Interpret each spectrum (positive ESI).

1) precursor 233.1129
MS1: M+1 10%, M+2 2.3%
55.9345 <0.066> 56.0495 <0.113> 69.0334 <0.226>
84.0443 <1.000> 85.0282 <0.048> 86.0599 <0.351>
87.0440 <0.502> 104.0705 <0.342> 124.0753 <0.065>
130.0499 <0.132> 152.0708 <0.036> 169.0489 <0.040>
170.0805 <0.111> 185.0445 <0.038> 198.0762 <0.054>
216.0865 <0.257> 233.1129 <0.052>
Neutral losses: NH3 to 216.0865, C5H7NO3 to 104.0705. Main product ions: 104.0705 C4H10NO2+, 87.0440 C4H7O2+, 86.0599 C4H8NO+, 84.0443 C4H6NO+. [M+H]+ of C9H16N2O5; best candidate, uncertain: gamma-Glutamyl-GABA, NC(CCC(=O)NCCCC(=O)O)C(=O)O. Class: Carboxylic acids and derivatives. Elutes at 40 s. Collision energy 60.
Candidates for C9H16N2O5 [M+H]+, with the chance of each: 0.65 gamma-Glutamyl-GABA, NC(CCC(=O)NCCCC(=O)O)C(=O)O | 0.35 not listed

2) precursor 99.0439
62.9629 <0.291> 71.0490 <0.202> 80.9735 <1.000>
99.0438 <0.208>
Best ion formula, uncertain: C5H7O2+. The spectrum may be mixed. Elutes at 44 s. Collision energy 60.

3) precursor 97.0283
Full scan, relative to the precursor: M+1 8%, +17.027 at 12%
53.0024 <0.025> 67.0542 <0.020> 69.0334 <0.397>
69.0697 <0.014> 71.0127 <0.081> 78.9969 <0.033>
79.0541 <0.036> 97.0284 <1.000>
Neutral losses: CO to 69.0334. Fragment formulas: 71.0127 C3H3O2+, 69.0334 C4H5O+, 53.0024 C3HO+. C5H5O2+; most likely C5H4O2 as [M+H]+. No structure assigned. Elutes at 45 s. Collision energy 60.
Candidates for C5H4O2 [M+H]+, with the chance of each: 0.20 4-Pyrone, O=c1ccocc1 | 0.05 2,5-dioxabicyclo[4.1.0]hepta-1(6),3-diene, C1=COC2=C(C2)O1 | 0.75 not listed

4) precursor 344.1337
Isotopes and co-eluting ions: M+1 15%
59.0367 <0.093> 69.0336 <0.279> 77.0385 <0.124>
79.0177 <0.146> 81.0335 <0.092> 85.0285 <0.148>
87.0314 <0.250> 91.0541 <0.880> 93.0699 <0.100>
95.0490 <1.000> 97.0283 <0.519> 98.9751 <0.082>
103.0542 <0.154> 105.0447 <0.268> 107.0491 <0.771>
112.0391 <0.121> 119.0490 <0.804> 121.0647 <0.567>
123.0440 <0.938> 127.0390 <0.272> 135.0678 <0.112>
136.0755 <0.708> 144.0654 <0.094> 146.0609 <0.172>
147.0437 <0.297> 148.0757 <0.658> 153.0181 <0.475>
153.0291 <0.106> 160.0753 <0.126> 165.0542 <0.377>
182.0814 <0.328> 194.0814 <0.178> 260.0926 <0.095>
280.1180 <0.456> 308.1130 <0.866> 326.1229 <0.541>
Neutral losses: H2O to 326.1229, 2 H2O to 308.1130, CH2O2 + H2O to 280.1180, C6H10O5 to 182.0814. Main product ions: 123.0440 C7H7O2+, 95.0490 C6H7O+. Likely N-Fructosyl tyrosine, O=C(O)C(Cc1ccc(O)cc1)NCC1(O)OC(CO)C(O)C1O or a close isomer (C15H21NO8, [M+H]+). Elutes at 46 s. Collision energy 60.
Candidates for C15H21NO8 [M+H]+, with the chance of each: 0.24 N-Fructosyl tyrosine, O=C(O)C(Cc1ccc(O)cc1)NCC1(O)OC(CO)C(O)C1O | 0.09 N-(1-deoxy-fructopyranos-1-yl)-tyrosine betaine, O=C(O)C(Cc1ccc(O)cc1)NCC1(O)OCC(O)C(O)C1O | 0.03 O=C(O)C(Cc1ccc(O)cc1)NC1(CO)OC(CO)C(O)C1O | 0.64 not listed

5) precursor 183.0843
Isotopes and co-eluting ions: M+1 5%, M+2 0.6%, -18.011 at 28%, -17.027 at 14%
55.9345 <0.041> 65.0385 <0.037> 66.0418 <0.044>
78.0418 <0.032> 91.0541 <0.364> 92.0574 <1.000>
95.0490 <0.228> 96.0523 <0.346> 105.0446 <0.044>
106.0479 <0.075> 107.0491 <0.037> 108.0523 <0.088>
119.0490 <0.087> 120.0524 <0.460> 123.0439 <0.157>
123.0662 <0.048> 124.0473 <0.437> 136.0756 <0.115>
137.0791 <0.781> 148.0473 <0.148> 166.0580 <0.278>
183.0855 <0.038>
Neutral losses: NH3 to 166.0580, H2O + NH3 to 148.0473, CH2O2 to 137.0791. The ion is C9H12NO3+. The selected precursor is its M+1 isotope peak. Elutes at 50 s. Collision energy 60.

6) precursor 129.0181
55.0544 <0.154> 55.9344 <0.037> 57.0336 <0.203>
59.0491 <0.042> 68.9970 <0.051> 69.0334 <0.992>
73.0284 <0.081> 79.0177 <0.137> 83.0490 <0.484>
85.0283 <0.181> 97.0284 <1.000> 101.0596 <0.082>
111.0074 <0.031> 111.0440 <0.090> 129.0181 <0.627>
C5H5O4+; most likely C5H4O4 as [M+H]+. No structure assigned. The spectrum may be mixed. Elutes at 58 s. Collision energy 60.

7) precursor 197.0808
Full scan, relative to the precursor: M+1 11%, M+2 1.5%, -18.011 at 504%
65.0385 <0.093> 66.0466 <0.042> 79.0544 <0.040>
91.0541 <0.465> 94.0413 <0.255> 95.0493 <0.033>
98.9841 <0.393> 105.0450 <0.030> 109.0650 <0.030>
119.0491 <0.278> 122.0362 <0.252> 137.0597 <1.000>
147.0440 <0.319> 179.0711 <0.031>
Neutral losses: C2H4O2 to 137.0597. Fragment formulas: 147.0440 C9H7O2+, 137.0597 C8H9O2+, 119.0491 C8H7O+, 91.0541 C7H7+. [M+H]+ of C10H12O4; a weak lead is 4Hydroxy3MEthoxyPhenylPropionic acid, COc1cc(CCC(=O)O)ccc1O or something close to it. Elutes at 61 s. Collision energy 60.
Candidates for C10H12O4 [M+H]+, with the chance of each: 0.15 4Hydroxy3MEthoxyPhenylPropionic acid, COc1cc(CCC(=O)O)ccc1O | 0.09 COc1cc(CC(=O)CO)ccc1O | 0.08 1-(4-hydroxy-3-methoxyphenyl)-2-methoxyethanone, COCC(=O)c1ccc(O)c(OC)c1 | 0.68 not listed

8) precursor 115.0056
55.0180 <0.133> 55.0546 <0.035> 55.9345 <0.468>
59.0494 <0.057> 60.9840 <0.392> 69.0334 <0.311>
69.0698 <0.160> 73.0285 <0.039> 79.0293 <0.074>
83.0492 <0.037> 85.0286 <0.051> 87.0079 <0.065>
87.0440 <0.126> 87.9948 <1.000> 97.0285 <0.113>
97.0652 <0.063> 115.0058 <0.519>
Neutral losses: HCN to 87.9948. Fragment formulas: 87.9948 C3H3ClN+, 79.0293 C4H3N2+, 60.9840 C2H2Cl+. Best ion formula, uncertain: C4H4ClN2+. The spectrum may be mixed. Elutes at 61 s. Collision energy 60.
Candidates for C4H3ClN2 [M+H]+, with the chance of each: 0.09 4-chloropyrimidine, Clc1ccncn1 | 0.05 2-chloropyrazine, Clc1cnccn1 | 0.86 not listed

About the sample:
Organism or sample type: Quercus ilex
Instrument: Thermo Q Exactive Orbitrap
Material: leaf
Treatment: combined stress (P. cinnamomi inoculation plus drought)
Time: day 12
Method: positive mode
Sample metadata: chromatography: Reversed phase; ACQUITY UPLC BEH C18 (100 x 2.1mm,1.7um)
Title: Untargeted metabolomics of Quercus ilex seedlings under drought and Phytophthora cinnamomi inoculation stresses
